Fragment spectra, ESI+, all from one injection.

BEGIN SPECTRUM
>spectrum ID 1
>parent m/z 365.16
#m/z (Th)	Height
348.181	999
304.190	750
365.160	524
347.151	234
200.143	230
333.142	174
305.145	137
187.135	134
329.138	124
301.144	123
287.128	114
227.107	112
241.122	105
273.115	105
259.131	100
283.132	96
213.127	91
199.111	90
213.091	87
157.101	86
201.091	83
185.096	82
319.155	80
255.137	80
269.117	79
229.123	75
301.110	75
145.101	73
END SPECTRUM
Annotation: By mass alone: 157.101 C12H13+, 145.101 C11H13+. Observed at 4.8 min.

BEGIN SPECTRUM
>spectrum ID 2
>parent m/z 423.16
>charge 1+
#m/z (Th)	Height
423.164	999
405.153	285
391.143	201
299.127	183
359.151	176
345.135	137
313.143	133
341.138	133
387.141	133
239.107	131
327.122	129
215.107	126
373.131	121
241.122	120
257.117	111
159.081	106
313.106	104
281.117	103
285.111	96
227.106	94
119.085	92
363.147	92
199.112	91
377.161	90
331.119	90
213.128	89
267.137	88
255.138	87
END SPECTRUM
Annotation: Likely calcium adduct ion: CaC16H33NO7S+. Confidence 0.58. Observed at 5.1 min.

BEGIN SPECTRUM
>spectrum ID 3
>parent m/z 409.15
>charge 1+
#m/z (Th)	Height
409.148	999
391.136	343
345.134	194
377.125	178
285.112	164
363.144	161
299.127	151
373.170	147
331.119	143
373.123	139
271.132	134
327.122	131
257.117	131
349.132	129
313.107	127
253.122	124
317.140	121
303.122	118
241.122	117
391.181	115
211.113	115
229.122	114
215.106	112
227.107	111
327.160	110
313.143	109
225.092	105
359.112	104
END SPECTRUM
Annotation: Unassigned. Observed at 4.7 min.

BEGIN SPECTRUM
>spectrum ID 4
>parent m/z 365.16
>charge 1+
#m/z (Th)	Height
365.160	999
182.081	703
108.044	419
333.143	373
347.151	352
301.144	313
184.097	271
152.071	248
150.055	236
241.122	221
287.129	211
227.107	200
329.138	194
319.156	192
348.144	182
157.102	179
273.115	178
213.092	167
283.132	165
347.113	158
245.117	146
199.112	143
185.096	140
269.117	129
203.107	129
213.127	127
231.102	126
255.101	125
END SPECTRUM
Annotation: By mass alone: 157.102 C12H13+, 152.071 C8H10NO2+, 108.044 C6H6NO+. Observed at 5.0 min.

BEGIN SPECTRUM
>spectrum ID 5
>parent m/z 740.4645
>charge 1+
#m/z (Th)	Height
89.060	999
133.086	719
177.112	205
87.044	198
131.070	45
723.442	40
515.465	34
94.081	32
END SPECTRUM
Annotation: By mass alone: 89.060 C4H9O2+, 87.044 C4H7O2+. Possible markers: 89.060 (polyethylene glycol unit). Observed at 5.1 min.

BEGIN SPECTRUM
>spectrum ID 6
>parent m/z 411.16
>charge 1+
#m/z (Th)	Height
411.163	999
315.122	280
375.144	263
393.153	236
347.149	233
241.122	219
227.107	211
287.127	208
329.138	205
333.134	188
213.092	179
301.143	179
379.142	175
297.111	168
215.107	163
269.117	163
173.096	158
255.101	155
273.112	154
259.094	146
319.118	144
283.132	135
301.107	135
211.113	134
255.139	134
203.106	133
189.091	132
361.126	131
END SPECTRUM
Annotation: Reads as metal adduct ion. Confidence 0.66. Observed at 4.9 min.

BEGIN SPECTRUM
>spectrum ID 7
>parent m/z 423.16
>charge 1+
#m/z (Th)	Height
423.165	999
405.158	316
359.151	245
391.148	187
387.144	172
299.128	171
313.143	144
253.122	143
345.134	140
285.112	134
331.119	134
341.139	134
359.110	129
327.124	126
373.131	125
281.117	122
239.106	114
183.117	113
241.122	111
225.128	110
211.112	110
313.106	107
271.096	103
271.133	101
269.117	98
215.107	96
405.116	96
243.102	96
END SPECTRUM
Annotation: Reads as metal adduct ion. Confidence 0.53. Observed at 4.6 min.

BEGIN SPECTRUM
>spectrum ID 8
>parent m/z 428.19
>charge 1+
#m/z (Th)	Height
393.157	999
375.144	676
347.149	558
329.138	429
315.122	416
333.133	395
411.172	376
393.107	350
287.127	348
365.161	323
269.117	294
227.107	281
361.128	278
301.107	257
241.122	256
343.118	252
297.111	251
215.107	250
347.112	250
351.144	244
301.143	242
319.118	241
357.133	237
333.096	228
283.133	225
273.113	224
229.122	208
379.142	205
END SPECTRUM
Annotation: Unassigned. Observed at 5.0 min.

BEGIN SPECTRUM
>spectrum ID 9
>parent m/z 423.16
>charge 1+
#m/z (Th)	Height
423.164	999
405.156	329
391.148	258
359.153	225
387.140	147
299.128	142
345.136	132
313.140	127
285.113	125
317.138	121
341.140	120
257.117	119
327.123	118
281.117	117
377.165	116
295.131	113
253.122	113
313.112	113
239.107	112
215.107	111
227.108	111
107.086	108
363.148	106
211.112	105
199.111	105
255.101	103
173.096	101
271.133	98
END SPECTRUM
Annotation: Likely calcium adduct ion: CaC16H33NO7S+. A better scan would help confirm this. Confidence 0.80. Observed at 4.8 min.

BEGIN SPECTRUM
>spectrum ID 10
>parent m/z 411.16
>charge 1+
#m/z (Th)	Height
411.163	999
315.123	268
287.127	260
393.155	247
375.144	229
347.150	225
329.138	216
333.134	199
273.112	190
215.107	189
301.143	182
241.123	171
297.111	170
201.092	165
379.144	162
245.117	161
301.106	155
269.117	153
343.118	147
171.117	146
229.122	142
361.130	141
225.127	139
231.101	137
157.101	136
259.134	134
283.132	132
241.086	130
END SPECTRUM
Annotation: Likely calcium adduct ion: CaC15H33NO7S+. Confidence 0.65. Observed at 5.0 min.

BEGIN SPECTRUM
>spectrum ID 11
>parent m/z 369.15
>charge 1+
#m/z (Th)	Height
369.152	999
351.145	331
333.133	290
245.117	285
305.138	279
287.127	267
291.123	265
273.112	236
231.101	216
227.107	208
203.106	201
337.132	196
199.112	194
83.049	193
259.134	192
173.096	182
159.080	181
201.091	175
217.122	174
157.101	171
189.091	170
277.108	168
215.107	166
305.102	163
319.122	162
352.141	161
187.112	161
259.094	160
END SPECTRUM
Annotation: Likely calcium adduct ion: CaC13H31NO6S+. Confidence 0.67. Observed at 4.7 min.

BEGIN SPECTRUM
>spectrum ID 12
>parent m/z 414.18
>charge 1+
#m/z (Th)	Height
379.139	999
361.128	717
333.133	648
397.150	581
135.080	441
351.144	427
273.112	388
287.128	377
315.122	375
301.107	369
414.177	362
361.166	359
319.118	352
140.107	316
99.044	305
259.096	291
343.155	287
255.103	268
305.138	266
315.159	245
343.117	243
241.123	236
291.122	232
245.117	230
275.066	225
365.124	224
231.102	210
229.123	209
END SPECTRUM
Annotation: Reads as metal adduct ion. Confidence 0.74. Observed at 4.6 min.

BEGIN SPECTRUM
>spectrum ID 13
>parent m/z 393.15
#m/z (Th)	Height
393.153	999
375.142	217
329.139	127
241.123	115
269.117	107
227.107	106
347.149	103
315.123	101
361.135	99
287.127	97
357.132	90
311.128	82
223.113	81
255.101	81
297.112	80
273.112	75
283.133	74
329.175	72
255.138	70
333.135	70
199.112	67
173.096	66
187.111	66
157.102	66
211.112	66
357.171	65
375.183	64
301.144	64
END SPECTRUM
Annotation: By mass alone: 157.102 C12H13+. Observed at 5.2 min.

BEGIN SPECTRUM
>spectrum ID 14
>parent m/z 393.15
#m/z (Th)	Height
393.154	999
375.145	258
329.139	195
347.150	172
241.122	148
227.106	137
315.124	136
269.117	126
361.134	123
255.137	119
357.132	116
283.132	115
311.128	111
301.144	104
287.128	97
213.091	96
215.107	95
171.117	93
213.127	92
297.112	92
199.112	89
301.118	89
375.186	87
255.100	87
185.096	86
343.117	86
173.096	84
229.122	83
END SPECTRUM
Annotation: By mass alone: 171.117 C13H15+. Observed at 4.9 min.

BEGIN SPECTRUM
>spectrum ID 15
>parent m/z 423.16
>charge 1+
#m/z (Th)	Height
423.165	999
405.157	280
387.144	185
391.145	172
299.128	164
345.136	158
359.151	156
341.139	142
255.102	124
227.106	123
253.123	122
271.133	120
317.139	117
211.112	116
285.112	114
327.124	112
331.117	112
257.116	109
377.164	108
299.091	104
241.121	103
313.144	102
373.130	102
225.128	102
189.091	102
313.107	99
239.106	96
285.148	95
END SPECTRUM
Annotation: Likely calcium adduct ion: CaC16H33NO7S+. Confidence 0.82. Observed at 4.7 min.

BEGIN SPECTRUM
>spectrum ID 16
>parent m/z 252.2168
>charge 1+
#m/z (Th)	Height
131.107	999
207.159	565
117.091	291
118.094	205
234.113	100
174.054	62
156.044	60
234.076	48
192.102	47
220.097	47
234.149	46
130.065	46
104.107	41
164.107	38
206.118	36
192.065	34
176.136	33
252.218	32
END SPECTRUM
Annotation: Unassigned. Observed at 4.6 min.

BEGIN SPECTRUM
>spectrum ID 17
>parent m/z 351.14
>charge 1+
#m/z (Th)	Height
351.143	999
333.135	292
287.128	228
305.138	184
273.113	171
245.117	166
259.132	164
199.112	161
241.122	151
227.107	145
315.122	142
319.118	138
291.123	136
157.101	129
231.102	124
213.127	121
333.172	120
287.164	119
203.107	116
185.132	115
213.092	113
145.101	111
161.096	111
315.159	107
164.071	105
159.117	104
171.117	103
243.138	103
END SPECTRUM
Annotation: Likely calcium adduct ion: CaC18H28O2Cl+. Confidence 0.57. Observed at 5.2 min.

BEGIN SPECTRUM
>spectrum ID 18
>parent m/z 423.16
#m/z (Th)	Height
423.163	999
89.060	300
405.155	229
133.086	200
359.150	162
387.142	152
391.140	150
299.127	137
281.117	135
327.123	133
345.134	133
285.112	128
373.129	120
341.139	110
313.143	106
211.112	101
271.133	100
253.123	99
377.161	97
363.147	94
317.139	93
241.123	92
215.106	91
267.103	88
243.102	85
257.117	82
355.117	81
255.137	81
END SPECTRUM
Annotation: Reads as metal adduct ion. Confidence 0.57. Observed at 5.2 min.

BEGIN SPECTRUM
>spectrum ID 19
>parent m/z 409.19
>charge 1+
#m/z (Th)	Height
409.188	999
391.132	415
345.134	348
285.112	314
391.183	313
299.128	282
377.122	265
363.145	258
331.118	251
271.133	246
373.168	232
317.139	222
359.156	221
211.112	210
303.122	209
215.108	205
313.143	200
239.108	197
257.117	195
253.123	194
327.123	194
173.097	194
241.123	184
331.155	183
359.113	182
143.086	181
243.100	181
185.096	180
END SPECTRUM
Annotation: Likely calcium adduct ion: CaC17H36NO5Cl+. A better scan would help confirm this. Confidence 0.70. Observed at 5.2 min.

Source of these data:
Source given for the study: environmental samples
Mass spectrometer: Q Exactive
Preparation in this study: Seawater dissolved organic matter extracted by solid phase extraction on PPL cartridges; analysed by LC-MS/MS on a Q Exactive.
Extract: PPL solid phase extraction
Material: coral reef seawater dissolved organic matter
Setting: coral reef
Data set: Coral Reef DOM - HRAMP
Tags: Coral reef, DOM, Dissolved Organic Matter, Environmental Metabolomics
